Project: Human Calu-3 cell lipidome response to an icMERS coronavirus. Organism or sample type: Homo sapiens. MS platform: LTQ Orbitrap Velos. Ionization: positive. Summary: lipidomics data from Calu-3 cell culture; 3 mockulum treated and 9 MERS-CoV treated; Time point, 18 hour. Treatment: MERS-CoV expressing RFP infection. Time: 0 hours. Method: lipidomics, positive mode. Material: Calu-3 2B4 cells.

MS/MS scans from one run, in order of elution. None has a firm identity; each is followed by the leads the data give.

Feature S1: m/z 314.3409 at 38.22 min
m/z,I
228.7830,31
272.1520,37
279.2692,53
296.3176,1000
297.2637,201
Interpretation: Ion formula probably C20H44NO+.

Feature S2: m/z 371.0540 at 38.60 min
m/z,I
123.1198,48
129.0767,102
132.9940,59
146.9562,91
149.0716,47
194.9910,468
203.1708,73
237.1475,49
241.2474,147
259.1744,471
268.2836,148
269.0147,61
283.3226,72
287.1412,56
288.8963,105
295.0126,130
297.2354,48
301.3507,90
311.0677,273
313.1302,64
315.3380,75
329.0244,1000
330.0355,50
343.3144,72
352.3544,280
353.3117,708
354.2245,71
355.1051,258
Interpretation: Reads as metal adduct ion. A better scan would help confirm this. Confidence 0.76.

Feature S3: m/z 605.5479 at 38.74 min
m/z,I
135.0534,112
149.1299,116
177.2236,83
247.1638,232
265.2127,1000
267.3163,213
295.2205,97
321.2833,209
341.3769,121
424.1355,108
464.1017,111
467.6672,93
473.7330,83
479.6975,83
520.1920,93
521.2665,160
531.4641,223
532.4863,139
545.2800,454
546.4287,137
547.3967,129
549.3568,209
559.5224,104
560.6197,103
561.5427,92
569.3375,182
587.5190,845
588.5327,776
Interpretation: Ion formula probably C39H73O4+.

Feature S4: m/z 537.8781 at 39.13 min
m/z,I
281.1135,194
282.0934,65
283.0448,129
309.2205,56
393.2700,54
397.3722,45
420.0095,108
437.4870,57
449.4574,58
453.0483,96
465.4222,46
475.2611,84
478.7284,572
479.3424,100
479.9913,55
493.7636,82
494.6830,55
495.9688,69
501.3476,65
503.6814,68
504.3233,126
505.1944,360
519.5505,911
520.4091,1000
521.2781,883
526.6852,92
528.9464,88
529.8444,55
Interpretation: Reads as inorganic or metal-containing ion. A better scan would help confirm this. Confidence 0.78.

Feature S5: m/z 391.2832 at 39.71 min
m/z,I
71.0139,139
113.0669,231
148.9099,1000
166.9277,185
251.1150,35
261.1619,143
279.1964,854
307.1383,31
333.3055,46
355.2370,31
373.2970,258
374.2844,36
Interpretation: Ion formula probably C24H39O4+. Much of the strong signal is not assigned to this ion.

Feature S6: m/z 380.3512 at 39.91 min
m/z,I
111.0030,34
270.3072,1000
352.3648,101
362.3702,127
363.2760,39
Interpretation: Composition C24H46NO2+; not identified further. A better scan would help confirm this. Much of the strong signal is not assigned to this ion.

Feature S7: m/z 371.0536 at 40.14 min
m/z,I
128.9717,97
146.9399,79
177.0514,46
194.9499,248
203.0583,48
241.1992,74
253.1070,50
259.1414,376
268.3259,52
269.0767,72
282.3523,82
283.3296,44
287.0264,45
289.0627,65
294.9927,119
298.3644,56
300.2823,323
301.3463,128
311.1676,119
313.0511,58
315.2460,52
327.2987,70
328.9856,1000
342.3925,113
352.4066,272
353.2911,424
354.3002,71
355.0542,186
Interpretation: Reads as metal adduct ion. A better scan would help confirm this. Confidence 0.76.

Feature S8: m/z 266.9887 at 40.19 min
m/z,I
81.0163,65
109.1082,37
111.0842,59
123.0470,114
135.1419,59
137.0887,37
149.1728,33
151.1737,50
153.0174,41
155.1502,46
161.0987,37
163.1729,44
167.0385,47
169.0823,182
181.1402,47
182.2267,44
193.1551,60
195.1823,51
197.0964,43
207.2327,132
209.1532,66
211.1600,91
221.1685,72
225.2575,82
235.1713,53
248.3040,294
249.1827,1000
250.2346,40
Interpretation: Reads as inorganic or metal-containing ion. A better scan would help confirm this. Confidence 0.78.

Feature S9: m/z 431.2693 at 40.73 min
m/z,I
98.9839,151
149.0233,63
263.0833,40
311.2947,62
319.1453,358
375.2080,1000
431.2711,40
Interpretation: Mass differences fit C4H8 to 375.2080. Formula candidates: C26H40O3P+ (score 0.25, explains 67%).

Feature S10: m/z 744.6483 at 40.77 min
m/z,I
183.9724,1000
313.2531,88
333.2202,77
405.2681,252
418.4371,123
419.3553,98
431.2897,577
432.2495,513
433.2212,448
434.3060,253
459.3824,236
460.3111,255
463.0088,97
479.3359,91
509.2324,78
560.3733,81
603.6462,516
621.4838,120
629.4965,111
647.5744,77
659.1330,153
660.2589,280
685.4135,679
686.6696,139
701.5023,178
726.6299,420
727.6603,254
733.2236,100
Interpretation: Ion formula probably C47H86NO5+. Much of the strong signal is not assigned to this ion.

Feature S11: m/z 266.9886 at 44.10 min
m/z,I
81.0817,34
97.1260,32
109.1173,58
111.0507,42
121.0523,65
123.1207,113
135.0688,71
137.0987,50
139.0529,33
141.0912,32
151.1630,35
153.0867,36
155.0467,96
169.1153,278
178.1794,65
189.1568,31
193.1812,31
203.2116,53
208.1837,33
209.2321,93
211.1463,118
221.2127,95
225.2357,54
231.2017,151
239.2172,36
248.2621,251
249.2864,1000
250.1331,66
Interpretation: Reads as inorganic or metal-containing ion. A better scan would help confirm this. Confidence 0.78.

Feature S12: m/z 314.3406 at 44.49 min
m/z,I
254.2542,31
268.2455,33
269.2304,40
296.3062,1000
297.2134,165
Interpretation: Ion formula probably C20H44NO+. Confidence 0.74.

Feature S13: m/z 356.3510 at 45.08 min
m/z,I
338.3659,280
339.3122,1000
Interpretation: Composition C22H46NO2+; not identified further.

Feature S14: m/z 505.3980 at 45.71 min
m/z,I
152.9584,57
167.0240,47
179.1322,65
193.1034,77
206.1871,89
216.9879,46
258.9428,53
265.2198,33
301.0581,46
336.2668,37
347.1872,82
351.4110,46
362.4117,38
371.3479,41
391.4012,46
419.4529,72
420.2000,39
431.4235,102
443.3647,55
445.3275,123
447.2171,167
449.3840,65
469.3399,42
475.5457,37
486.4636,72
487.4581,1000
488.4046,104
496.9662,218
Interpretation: Ion formula probably C30H53N2O4+. A better scan would help confirm this.

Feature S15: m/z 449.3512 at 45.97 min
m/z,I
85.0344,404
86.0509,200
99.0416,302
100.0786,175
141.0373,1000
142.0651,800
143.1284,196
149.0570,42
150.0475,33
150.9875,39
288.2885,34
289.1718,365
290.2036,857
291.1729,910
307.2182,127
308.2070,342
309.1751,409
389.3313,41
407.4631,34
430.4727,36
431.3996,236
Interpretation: Fragments with one fitting formula: 143.1284 C6H15N4+, 142.0651 C10H8N+.

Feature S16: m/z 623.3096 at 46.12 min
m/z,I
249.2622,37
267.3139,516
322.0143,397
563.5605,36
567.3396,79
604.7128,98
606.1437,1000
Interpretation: Ion formula probably C38H43N2O6+. Much of the strong signal is not assigned to this ion.

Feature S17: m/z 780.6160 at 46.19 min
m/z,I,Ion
183.9624,54,
227.1179,775,
255.1586,1000,C14H23O4+
721.5247,118,
722.5975,35,
723.6759,105,
745.1125,35,
762.8133,47,
763.5823,45,
780.6195,53,precursor
Interpretation: Likely formula C42H82O11 ([M+NH4]+, ion C42H86NO11+). Class: Glycerolipids. A better scan would help confirm this. Confidence 0.90.
Candidates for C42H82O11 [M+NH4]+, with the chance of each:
- CCCCCCCCCCCCCC(=O)OCCOCCOCCOCCOCCOCCOCCOCCOC(=O)CCCCCCCCCCC (in silico), p=0.17
- other, p=0.83

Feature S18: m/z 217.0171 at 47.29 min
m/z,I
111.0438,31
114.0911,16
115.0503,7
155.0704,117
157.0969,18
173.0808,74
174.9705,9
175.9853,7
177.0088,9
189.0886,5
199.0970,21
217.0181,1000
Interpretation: Unassigned.

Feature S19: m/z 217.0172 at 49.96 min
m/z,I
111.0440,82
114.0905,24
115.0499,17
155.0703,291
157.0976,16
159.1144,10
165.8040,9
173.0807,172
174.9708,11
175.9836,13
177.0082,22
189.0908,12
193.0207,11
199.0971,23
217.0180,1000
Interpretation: Fragments with one fitting formula: 111.0440 C6H7O2+.
